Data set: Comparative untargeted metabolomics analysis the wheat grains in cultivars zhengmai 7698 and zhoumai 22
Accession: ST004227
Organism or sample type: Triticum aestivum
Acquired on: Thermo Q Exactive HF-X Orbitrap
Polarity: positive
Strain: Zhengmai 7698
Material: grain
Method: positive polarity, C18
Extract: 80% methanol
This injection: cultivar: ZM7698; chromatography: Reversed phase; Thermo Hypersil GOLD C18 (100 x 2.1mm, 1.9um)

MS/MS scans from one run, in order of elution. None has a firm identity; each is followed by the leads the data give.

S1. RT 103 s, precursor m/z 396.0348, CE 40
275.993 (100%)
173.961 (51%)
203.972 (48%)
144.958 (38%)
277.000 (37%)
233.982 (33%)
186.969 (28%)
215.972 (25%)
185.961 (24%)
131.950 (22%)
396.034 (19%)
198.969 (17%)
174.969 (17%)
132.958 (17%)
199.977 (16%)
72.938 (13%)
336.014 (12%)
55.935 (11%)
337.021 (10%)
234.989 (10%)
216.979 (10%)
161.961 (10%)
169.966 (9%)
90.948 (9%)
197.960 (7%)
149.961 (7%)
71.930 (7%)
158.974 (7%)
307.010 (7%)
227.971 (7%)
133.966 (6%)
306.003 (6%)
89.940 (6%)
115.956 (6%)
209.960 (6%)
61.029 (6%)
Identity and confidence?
Reads as inorganic or metal-containing ion.

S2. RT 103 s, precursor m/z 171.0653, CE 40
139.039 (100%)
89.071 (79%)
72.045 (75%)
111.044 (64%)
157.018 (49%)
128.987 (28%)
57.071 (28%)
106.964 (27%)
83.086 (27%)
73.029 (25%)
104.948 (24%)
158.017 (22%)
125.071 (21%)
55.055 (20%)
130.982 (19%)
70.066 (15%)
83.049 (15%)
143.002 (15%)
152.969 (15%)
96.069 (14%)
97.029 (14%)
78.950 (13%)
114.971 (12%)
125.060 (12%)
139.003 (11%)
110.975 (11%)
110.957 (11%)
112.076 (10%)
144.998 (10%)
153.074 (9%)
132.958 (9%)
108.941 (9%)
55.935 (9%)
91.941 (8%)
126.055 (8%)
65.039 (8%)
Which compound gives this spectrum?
Precursor loses CH4O to 139.039, C2H4O2 to 111.044. By mass alone: 111.044 C6H7O2+, 97.029 C5H5O2+, 89.071 C3H9N2O+, 83.086 C6H11+, 83.049 C5H7O+, 73.029 C3H5O2+, 65.039 C5H5+, 57.071 C4H9+, 55.055 C4H7+. The spectrum may be mixed.

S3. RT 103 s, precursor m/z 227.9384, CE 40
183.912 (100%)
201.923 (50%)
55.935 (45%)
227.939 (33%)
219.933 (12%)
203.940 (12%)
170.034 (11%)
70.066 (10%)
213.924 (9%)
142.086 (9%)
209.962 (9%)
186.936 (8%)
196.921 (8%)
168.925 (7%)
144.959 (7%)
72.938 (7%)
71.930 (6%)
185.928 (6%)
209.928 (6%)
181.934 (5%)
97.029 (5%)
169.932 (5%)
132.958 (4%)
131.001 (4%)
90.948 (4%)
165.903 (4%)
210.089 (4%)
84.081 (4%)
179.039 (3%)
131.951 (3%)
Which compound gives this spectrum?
Reads as inorganic or metal-containing ion.

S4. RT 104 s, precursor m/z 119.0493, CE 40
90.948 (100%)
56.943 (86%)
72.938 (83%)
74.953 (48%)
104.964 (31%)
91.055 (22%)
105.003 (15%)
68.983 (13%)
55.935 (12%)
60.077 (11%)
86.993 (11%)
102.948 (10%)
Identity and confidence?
Ion formula C8H7O+; adduct and structure open. May be an in-source fragment. Much of the strong signal is not assigned to this ion. The spectrum may be mixed.

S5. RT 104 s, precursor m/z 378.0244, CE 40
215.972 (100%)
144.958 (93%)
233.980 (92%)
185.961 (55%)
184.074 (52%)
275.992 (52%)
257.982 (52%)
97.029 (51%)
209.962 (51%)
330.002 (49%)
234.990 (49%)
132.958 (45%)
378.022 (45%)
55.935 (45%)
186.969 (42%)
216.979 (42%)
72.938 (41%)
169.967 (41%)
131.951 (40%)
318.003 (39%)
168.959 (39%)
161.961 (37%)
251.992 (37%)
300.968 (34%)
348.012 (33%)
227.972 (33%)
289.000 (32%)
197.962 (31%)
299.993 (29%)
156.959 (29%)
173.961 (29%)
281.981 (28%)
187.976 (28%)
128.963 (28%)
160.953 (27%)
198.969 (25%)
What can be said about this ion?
Reads as inorganic or metal-containing ion.

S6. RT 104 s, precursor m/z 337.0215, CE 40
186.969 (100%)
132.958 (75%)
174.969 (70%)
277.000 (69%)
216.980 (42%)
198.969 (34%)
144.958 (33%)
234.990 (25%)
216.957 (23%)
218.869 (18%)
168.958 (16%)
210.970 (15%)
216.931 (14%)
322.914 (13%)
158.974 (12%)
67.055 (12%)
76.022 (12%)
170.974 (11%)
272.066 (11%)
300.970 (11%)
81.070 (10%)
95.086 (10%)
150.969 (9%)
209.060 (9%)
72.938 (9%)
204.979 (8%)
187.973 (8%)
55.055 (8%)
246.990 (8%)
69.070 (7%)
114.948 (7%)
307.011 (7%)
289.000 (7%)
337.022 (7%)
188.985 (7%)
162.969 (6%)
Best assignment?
Reads as inorganic or metal-containing ion.

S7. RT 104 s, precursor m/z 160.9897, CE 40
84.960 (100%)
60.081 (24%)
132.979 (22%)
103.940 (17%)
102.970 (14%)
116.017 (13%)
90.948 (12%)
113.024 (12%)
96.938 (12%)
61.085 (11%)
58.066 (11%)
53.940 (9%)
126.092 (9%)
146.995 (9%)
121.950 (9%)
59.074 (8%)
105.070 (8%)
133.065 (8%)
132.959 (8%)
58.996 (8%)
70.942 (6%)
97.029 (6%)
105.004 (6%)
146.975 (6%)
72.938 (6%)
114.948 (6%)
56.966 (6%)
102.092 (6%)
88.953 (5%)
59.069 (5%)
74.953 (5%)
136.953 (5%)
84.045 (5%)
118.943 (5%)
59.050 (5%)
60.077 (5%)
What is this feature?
By mass alone: 113.024 C5H5O3+, 97.029 C5H5O2+. The spectrum may be mixed.

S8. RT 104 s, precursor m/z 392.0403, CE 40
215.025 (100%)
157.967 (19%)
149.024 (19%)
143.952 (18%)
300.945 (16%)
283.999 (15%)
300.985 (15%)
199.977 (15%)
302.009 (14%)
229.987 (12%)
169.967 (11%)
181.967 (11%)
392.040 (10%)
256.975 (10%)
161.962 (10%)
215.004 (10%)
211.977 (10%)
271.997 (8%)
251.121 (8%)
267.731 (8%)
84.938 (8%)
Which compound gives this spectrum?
Reads as inorganic or metal-containing ion. A better scan would help confirm this.

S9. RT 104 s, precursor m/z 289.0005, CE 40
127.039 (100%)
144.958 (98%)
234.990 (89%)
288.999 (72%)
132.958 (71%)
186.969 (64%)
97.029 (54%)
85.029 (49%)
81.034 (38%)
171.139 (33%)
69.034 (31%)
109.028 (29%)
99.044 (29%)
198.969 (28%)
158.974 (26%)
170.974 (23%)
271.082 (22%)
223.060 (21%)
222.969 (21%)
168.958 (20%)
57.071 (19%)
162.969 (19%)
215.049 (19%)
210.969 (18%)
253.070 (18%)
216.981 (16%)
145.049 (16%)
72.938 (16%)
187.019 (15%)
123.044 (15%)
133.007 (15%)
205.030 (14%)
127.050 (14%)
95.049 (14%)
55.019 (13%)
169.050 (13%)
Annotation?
By mass alone: 127.039 C6H7O3+, 99.044 C5H7O2+, 97.029 C5H5O2+, 95.049 C6H7O+, 85.029 C4H5O2+, 81.034 C5H5O+, 69.034 C4H5O+, 57.071 C4H9+, 55.019 C3H3O+. The spectrum may be mixed.

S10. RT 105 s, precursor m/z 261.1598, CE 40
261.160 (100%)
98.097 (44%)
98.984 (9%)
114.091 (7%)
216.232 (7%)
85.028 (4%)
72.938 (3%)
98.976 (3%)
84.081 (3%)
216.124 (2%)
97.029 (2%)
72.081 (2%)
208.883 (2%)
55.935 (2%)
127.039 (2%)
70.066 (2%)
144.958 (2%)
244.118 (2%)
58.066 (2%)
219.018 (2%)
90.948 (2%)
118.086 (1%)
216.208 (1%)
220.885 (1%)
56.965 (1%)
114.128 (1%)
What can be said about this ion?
By mass alone: 98.097 C6H12N+, 85.028 C4H5O2+, 84.081 C5H10N+. Formula candidates: C15H21N2O2+, score 0.46.

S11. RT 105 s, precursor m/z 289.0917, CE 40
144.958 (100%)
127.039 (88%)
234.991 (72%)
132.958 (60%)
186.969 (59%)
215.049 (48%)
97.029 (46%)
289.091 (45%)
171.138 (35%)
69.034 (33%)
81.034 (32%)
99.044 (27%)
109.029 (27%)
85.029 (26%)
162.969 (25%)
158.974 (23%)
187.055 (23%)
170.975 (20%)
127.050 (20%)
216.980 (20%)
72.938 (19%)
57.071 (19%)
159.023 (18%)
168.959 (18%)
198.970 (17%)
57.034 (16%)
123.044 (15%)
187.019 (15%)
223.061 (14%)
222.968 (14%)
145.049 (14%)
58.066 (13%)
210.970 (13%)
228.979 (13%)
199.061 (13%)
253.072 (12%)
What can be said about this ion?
Ion formula probably C12H17O8+. A better scan would help confirm this. Much of the strong signal is not assigned to this ion.

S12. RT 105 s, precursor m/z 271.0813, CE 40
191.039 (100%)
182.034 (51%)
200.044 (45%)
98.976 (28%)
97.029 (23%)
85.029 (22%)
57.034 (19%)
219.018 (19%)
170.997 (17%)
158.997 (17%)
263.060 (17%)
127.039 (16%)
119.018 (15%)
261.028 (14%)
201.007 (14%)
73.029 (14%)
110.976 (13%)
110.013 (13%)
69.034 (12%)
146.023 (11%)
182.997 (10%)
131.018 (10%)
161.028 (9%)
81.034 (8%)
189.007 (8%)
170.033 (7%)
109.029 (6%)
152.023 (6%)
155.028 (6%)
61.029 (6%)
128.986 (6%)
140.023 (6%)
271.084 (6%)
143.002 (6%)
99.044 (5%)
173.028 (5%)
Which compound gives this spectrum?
Ion formula probably C12H15O7+. This ion alone may not settle the call. Much of the strong signal is not assigned to this ion.

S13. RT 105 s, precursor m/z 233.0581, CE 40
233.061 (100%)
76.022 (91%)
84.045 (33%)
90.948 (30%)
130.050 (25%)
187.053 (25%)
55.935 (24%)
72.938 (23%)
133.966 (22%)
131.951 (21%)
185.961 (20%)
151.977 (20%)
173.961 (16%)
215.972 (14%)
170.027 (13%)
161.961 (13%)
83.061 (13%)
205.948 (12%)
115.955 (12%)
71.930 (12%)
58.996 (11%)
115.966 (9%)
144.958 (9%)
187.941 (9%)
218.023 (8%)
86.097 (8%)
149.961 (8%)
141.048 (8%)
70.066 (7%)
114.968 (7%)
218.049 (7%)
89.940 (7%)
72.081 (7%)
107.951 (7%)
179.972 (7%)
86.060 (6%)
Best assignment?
Ion formula probably C8H13N2O4S+. The call may need more than this one scan. The spectrum may be mixed.
Peak formulas, by exact mass: 58.996 C2H3S+ (loss of C6H10N2O4); 70.066 C4H8N+ (loss of C4H5NO4S); 72.081 C4H10N+ (loss of C4H3NO4S); 76.022 C2H6NS+ (loss of C6H7NO4); 83.061 C4H7N2+ (loss of C4H6O4S); 84.045 C4H6NO+ (loss of C4H7NO3S); 86.060 C4H8NO+ (loss of C4H5NO3S); 86.097 C5H12N+ (loss of C3HNO4S); 130.050 C5H8NO3+ (loss of C3H5NOS); 141.048 C6H9N2S+ (loss of C2H4O4); 144.958 C4HO4S+ (loss of C4H12N2); 170.027 C7H8NO2S+ (loss of CH5NO2); 187.053 C7H11N2O2S+ (loss of CH2O2); 233.061 precursor
Ranked candidates: 0.30 gamma-Glutamylcysteine, NC(CCC(=O)NC(CS)C(=O)O)C(=O)O as [M+H-H2O]+; 0.03 PyroGlu-Cys, O=C1CCC(C(=O)NC(CS)C(=O)O)N1 as [M+H]+; 0.67 other

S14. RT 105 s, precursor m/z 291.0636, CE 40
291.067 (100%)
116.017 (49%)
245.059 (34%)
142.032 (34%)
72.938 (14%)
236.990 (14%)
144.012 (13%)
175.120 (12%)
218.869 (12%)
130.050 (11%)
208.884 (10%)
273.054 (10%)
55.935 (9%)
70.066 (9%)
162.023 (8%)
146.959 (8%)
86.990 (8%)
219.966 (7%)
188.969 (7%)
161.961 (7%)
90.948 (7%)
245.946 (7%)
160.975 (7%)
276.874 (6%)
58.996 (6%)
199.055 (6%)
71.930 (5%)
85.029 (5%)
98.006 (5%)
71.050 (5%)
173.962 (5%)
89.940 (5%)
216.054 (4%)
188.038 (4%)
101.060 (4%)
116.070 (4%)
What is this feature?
Ion formula probably C10H15N2O6S+. The spectrum may be mixed.
Peak formulas, by exact mass: 58.996 C2H3S+; 70.066 C4H8N+; 71.050 C4H7O+; 85.029 C4H5O2+; 86.990 C3H3OS+; 98.006 C4H4NS+ (loss of C6H11NO6); 101.060 C5H9O2+ (loss of C5H6N2O4S); 116.017 C4H6NOS+ (loss of C6H9NO5); 116.070 C5H10NO2+ (loss of C5H5NO4S); 130.050 C5H8NO3+ (loss of C5H7NO3S); 142.032 C6H8NOS+ (loss of C4H7NO5); 144.012 C5H6NO2S+ (loss of C5H9NO4); 162.023 C5H8NO3S+ (loss of C5H7NO3); 188.038 C7H10NO3S+ (loss of C3H5NO3); 245.059 C9H13N2O4S+ (loss of CH2O2); 273.054 C10H13N2O5S+ (loss of H2O); 291.067 precursor
Ranked candidates for C10H16N2O7S [M+H-H2O]+: 0.18 O=C(O)CCC(NC(CS)C(=O)NCC(=O)O)C(=O)O (in silico); 0.82 other

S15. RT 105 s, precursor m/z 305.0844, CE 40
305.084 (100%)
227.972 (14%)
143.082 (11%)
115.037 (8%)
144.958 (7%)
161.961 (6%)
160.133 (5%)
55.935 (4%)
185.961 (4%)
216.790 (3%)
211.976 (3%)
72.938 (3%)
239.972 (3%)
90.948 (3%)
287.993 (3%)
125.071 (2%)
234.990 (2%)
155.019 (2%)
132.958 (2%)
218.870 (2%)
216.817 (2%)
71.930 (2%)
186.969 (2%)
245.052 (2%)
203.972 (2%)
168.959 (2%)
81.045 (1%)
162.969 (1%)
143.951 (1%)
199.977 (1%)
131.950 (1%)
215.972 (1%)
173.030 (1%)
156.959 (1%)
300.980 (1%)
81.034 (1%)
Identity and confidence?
Likely iron adduct ion: FeC16H20NNa+.

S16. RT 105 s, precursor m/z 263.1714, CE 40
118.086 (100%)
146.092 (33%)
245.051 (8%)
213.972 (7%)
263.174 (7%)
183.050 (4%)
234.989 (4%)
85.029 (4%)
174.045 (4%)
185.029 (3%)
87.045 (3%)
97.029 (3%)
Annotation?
By mass alone: 146.092 C5H12N3O2+, 118.086 C5H12NO2+. Formula candidates: C10H23N4O4+, score 0.42.
